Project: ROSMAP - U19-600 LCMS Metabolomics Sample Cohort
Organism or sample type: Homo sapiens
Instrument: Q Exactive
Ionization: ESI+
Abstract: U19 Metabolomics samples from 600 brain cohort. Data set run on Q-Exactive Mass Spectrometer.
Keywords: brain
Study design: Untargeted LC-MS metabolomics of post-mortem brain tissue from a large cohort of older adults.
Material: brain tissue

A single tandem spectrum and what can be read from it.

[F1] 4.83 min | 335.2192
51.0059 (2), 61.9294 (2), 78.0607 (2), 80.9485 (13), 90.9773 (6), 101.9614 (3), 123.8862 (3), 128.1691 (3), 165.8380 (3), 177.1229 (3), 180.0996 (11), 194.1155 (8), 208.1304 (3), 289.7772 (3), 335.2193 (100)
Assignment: Ion formula C18H32NaO4+; adduct and structure open. This ion alone may not settle the call.
